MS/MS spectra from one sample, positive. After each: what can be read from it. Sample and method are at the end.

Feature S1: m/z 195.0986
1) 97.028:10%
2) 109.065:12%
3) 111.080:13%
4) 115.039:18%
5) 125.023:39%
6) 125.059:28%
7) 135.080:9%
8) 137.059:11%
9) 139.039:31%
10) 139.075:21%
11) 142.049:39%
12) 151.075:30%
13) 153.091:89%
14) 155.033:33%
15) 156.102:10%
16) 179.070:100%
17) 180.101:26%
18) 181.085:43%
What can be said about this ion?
C9H16NaO3+; most likely C9H16O3 as [M+Na]+. No structure assigned. Some main peaks are unassigned, so the spectrum may be mixed. RT 85 s.

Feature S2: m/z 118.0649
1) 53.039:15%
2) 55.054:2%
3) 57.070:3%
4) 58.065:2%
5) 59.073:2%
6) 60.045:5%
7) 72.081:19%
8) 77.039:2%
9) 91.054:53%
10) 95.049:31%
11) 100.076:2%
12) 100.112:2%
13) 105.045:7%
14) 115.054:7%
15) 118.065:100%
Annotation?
The ion is C8H8N+. RT 78 s.

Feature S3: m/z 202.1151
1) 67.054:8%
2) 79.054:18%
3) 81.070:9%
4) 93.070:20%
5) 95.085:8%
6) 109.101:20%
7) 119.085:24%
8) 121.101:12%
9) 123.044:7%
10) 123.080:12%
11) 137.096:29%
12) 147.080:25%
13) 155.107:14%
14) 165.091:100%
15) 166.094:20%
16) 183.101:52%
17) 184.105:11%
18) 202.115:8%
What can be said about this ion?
C10H17O4+; most likely C10H16O4 as [M+H]+. No structure assigned. What was isolated is the M+1 isotope of that ion. RT 70 s.

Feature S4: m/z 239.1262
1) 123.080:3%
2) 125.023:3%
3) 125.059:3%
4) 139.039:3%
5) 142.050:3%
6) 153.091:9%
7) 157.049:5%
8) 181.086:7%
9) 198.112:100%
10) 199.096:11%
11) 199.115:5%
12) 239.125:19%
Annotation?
C13H19O4+; most likely C13H18O4 as [M+H]+. No structure assigned. Some main peaks are unassigned, so the spectrum may be mixed. RT 87 s.

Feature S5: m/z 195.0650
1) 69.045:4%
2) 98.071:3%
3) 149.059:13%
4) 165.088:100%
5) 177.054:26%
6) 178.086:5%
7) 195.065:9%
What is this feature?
The ion is C10H11O4+. A better scan would help confirm this. Some main peaks are unassigned, so the spectrum may be mixed. RT 90 s.

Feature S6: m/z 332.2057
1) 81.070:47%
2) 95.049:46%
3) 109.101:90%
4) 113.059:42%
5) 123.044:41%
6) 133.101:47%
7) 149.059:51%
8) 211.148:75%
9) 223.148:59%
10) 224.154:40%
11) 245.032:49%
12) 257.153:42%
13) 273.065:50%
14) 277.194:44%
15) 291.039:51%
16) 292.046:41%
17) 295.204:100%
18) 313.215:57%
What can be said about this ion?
Ion formula probably C16H30NO6+. A better scan would help confirm this. RT 93 s.
Assigned peaks: 81.070 C6H9+; 95.049 C6H7O+; 109.101 C8H13+; 113.059 C6H9O2+; 123.044 C7H7O2+; 133.101 C10H13+ (C6H17NO6 lost); 149.059 C9H9O2+ (C7H21NO4 lost)

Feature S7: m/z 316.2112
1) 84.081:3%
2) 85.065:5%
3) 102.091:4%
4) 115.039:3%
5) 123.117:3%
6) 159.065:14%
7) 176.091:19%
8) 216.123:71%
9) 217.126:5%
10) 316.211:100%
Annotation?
[M+H]+ of C16H29NO5; best candidate, uncertain: COC(=O)CCC(=O)OCCN1C(C)(C)CC(O)CC1(C)C. RT 82 s.
Assigned peaks: 85.065 C5H9O+; 102.091 C5H12NO+; 115.039 C5H7O3+; 123.117 C9H15+ (C7H15NO5 lost); 159.065 C7H11O4+ (C9H19NO lost); 176.091 C7H14NO4+ (C9H16O lost); 216.123 C10H18NO4+ (C6H12O lost); 316.211 C16H30NO5+ precursor
Chance of each structure for C16H29NO5 [M+H]+: COC(=O)CCC(=O)OCCN1C(C)(C)CC(O)CC1(C)C 66%; C=C(CC(=O)OC)OOCCN1C(C)(C)CC(O)CC1(C)C 6%; COC(=O)CCC(=O)OCCN1C(C)(C)CCC(O)C1(C)C 3%; not listed 25%

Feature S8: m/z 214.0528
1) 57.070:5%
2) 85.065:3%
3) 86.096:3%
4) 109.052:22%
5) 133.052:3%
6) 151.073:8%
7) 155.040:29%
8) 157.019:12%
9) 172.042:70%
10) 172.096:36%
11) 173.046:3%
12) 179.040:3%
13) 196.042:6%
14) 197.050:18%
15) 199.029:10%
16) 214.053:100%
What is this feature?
C9H12NO3S+; most likely C9H11NO3S as [M+H]+. No structure assigned. RT 67 s.
Assigned peaks: 57.070 C4H9+ (C5H3NO3S lost); 109.052 C6H7NO+•; 155.040 C7H9NOS+•; 157.019 C6H7NO2S+•; 172.042 C7H10NO2S+ (C2H2O lost); 196.042 C9H10NO2S+ (H2O lost); 197.050 C9H11NO2S+•; 199.029 C8H9NO3S+•; 214.053 C9H12NO3S+ precursor

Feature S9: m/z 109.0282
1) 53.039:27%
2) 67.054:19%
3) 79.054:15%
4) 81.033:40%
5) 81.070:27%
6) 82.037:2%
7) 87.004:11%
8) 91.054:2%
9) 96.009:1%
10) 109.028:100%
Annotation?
[M+H-H2O]+ of C6H6O3; a weak lead is 5-Hydroxymethyl-2-furancarboxaldehyde, O=Cc1ccc(CO)o1 or something close to it. RT 93 s.

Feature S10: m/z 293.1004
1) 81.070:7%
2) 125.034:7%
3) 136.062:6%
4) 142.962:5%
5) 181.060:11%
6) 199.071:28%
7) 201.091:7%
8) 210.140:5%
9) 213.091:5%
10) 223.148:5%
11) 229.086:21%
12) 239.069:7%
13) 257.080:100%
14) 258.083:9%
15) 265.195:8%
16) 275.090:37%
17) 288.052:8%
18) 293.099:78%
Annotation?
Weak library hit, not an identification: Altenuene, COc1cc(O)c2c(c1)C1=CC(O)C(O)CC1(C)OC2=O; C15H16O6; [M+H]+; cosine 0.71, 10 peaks. Ranked ion formulas (unconfirmed): C15H17O6+ 0.74. If right, neutral C15H16O6, [M+H]+. Assuming C15H17O6+: peaks explained: 275.090 C15H15O5+, 257.080 C15H13O4+, 239.069 C15H11O3+, 229.086 C14H13O3+, 213.091 C14H13O2+, 201.091 C13H13O2+, 81.070 C6H9+. Precursor loses H2O to 275.090, 2 H2O to 257.080, CH2O2 + H2O to 229.086. RT 73 s.

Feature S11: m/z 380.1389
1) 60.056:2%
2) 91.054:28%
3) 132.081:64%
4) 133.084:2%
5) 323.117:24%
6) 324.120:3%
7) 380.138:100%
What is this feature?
Likely Benzomalvin B, CN1C(=O)c2ccccc2-n2c(nc3ccccc3c2=O)C1=Cc1ccccc1 (C24H17N3O2, [M+H]+). Class: Pyrimidodiazepines. RT 69 s.
Assigned peaks: 91.054 C7H7+ benzyl/tropylium; 132.081 C9H10N+; 323.117 C22H15N2O+ (C2H3NO lost); 380.138 C24H18N3O2+ precursor
Chance of each structure for C24H17N3O2 [M+H]+: Benzomalvin B, CN1C(=O)c2ccccc2-n2c(nc3ccccc3c2=O)C1=Cc1ccccc1 72%; not listed 28%

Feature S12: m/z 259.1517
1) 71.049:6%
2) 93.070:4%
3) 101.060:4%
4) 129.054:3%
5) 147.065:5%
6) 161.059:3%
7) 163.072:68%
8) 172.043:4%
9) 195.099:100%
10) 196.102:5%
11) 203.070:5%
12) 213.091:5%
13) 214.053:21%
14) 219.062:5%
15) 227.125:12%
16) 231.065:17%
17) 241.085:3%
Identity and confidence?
C9H19N6O3+; most likely C9H18N6O3 as [M+H]+. No structure assigned. A better scan would help confirm this. RT 68 s.
Assigned peaks: 71.049 C4H7O+ (C5H12N6O2 lost); 101.060 C5H9O2+ (C4H10N6O lost); 163.072 C6H7N6+ (C3H12O3 lost); 195.099 C7H11N6O+ (C2H8O2 lost); 227.125 C8H15N6O2+ (CH4O lost)
Chance of each structure for C9H18N6O3 [M+H]+: COCNc1nc(NCOC)nc(NCOC)n1 32%; COCNc1nc(N)nc(N(COC)COC)n1 17%; not listed 51%

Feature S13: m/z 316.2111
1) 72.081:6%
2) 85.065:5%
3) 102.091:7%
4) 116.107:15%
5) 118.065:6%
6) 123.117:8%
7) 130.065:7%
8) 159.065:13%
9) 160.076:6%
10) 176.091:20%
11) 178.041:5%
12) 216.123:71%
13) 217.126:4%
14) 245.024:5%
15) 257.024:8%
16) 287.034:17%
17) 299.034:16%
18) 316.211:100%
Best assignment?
[M+H]+ of C16H29NO5; a weak lead is COC(=O)CCC(=O)OCCN1C(C)(C)CC(O)CC1(C)C or something close to it. RT 93 s.
Assigned peaks: 72.081 C4H10N+; 85.065 C5H9O+; 102.091 C5H12NO+; 116.107 C6H14NO+; 118.065 C8H8N+ (C8H22O5 lost); 123.117 C9H15+ (C7H15NO5 lost); 130.065 C9H8N+ (C7H22O5 lost); 159.065 C7H11O4+ (C9H19NO lost); 160.076 C10H10NO+ (C6H20O4 lost); 176.091 C7H14NO4+ (C9H16O lost); 216.123 C10H18NO4+ (C6H12O lost); 316.211 C16H30NO5+ precursor
Chance of each structure for C16H29NO5 [M+H]+: COC(=O)CCC(=O)OCCN1C(C)(C)CC(O)CC1(C)C 28%; C=C(CC(=O)OC)OOCCN1C(C)(C)CC(O)CC1(C)C 12%; COC(=O)CCC(=O)OCCN1C(C)(C)CCC(O)C1(C)C 5%; not listed 55%

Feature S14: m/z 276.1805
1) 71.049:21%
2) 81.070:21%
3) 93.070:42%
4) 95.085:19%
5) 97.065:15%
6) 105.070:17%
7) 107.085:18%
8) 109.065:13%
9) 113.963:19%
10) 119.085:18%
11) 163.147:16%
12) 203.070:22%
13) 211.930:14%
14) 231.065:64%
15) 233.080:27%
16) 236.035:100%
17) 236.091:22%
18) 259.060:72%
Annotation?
Small ions: 97.065 C6H9O+, 95.085 C7H11+, 81.070 C6H9+, 71.049 C4H7O+. RT 65 s.

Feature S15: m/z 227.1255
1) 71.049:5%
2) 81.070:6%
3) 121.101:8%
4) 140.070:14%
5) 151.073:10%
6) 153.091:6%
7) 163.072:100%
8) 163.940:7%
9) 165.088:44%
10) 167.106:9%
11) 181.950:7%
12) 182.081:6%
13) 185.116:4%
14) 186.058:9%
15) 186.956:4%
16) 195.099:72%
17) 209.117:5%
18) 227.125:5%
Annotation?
Precursor loses CH4O to 195.099. Small ions: 71.049 C4H7O+. RT 65 s.

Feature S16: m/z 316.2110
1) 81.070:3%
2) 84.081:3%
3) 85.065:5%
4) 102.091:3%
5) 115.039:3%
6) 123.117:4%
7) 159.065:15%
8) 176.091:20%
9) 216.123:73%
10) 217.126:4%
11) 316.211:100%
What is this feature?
[M+H]+ of C16H29NO5; best candidate, uncertain: COC(=O)CCC(=O)OCCN1C(C)(C)CC(O)CC1(C)C. RT 71 s.
Assigned peaks: 81.070 C6H9+; 84.081 C5H10N+; 85.065 C5H9O+; 102.091 C5H12NO+; 115.039 C5H7O3+; 123.117 C9H15+ (C7H15NO5 lost); 159.065 C7H11O4+ (C9H19NO lost); 176.091 C7H14NO4+ (C9H16O lost); 216.123 C10H18NO4+ (C6H12O lost); 316.211 C16H30NO5+ precursor
Chance of each structure for C16H29NO5 [M+H]+: COC(=O)CCC(=O)OCCN1C(C)(C)CC(O)CC1(C)C 66%; C=C(CC(=O)OC)OOCCN1C(C)(C)CC(O)CC1(C)C 6%; COC(=O)CCC(=O)OCCN1C(C)(C)CCC(O)C1(C)C 3%; not listed 25%

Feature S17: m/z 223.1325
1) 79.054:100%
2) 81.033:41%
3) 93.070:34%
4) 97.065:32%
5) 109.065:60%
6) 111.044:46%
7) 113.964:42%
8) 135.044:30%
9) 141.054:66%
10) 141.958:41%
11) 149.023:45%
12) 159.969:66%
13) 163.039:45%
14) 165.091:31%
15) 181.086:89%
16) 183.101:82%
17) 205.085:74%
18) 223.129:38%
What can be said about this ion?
C13H19O3+; most likely C13H18O3 as [M+H]+. No structure assigned. RT 65 s.
Assigned peaks: 79.054 C6H7+ (C7H12O3 lost); 81.033 C5H5O+ (C8H14O2 lost); 93.070 C7H9+ (C6H10O3 lost); 97.065 C6H9O+ (C7H10O2 lost); 109.065 C7H9O+ (C6H10O2 lost); 111.044 C6H7O2+ (C7H12O lost); 135.044 C8H7O2+ (C5H12O lost); 141.054 C7H9O3+ (C6H10 lost); 165.091 C10H13O2+ (C3H6O lost); 181.086 C10H13O3+ (C3H6 lost); 183.101 C10H15O3+ (C3H4 lost)

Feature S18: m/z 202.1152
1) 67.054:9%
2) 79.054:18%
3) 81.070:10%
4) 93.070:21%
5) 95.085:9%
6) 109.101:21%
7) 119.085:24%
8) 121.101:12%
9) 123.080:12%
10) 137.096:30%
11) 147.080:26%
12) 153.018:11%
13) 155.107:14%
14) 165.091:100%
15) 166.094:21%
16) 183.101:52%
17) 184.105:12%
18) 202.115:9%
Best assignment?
C10H17O4+; most likely C10H16O4 as [M+H]+. No structure assigned. What was isolated is the M+1 isotope of that ion. RT 81 s.

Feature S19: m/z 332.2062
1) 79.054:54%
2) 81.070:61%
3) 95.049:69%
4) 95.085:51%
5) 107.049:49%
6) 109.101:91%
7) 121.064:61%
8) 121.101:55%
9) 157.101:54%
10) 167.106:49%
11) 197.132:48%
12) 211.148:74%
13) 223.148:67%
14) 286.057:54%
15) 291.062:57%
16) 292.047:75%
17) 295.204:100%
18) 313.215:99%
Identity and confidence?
The ion is C16H30NO6+. A better scan would help confirm this. RT 64 s.
Assigned peaks: 79.054 C6H7+; 81.070 C6H9+; 95.049 C6H7O+; 95.085 C7H11+; 107.049 C7H7O+; 109.101 C8H13+; 121.064 C8H9O+; 157.101 C12H13+ (C4H17NO6 lost); 167.106 C10H15O2+ (C6H15NO4 lost); 197.132 C15H17+ (CH13NO6 lost)

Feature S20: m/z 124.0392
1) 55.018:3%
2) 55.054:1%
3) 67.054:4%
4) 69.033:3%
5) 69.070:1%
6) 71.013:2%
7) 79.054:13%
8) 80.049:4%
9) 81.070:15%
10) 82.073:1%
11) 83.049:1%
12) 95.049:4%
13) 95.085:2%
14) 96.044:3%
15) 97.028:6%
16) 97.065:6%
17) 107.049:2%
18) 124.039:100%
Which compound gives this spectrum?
The ion is C6H6NO2+. RT 64 s.

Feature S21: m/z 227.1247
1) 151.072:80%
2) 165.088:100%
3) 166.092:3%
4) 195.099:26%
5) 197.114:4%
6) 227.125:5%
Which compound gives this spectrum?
Ranked ion formulas (unconfirmed): C10H20NaO4+ 0.13. Precursor loses CH4O to 195.099. RT 80 s.

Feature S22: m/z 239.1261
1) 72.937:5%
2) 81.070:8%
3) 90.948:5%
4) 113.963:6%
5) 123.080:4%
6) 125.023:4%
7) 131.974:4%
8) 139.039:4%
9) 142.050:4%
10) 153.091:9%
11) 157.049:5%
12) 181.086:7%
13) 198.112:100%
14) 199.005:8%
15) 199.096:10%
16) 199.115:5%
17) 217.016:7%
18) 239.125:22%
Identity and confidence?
C13H19O4+; most likely C13H18O4 as [M+H]+. No structure assigned. Some main peaks are unassigned, so the spectrum may be mixed. RT 77 s.

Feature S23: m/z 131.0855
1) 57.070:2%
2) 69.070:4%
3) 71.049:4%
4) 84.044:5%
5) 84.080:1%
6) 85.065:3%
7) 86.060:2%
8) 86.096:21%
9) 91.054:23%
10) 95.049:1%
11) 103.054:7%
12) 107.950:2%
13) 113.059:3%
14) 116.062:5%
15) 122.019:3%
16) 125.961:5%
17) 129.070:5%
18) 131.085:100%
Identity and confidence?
Precursor loses C2H4 to 103.054. Small ions: 129.070 C10H9+, 103.054 C8H7+, 91.054 C7H7+. Commonly read as 91.054 (benzyl or tropylium), though other structures fit. RT 74 s.

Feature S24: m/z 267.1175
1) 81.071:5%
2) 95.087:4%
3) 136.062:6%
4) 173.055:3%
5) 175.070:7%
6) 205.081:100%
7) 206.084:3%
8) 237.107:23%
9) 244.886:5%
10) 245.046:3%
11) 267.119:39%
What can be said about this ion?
C8H16N6NaO3+; most likely C8H16N6O3 as [M+Na]+. No structure assigned. A better scan would help confirm this. RT 66 s.
Assigned peaks: 136.062 C5H6N5+ (C3H10NNaO3 lost); 205.081 C6H10N6NaO+ (C2H6O2 lost); 237.107 C7H14N6NaO2+ (CH2O lost); 267.119 C8H16N6NaO3+ precursor
Chance of each structure for C8H16N6O3 [M+Na]+: COCN(COC)c1nc(N)nc(NCO)n1 34%; COCNc1nc(NCO)nc(NCOC)n1 7%; COCNc1nc(N)nc(N(CO)COC)n1 4%; not listed 55%

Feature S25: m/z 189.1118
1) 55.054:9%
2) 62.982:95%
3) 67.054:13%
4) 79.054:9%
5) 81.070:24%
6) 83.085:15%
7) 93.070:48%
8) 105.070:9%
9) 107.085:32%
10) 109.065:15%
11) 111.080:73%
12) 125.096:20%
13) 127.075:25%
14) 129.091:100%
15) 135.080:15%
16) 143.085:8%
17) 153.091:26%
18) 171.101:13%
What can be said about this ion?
C9H17O4+; most likely C9H16O4 as [M+H]+. No structure assigned. RT 80 s.
Assigned peaks: 55.054 C4H7+ (C5H10O4 lost); 67.054 C5H7+ (C4H10O4 lost); 79.054 C6H7+ (C3H10O4 lost); 81.070 C6H9+ (C3H8O4 lost); 83.085 C6H11+ (C3H6O4 lost); 93.070 C7H9+ (C2H8O4 lost); 105.070 C8H9+ (CH8O4 lost); 107.085 C8H11+ (CH6O4 lost); 109.065 C7H9O+ (C2H8O3 lost); 111.080 C7H11O+ (C2H6O3 lost); 125.096 C8H13O+ (CH2O2 + H2O lost); 127.075 C7H11O2+ (C2H6O2 lost); 129.091 C7H13O2+ (C2H4O2 lost); 135.080 C9H11O+ (3 H2O lost); 153.091 C9H13O2+ (2 H2O lost); 171.101 C9H15O3+ (H2O lost)

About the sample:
Organism: Alternaria
MS platform: Q Exactive
Time: 3 weeks
Method: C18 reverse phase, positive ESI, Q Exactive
Extract: ethyl acetate
Material: fungal culture extract
Title: Chemical and Genetic Fungal Diversity
Tags: LCMS, ALTERNARIA
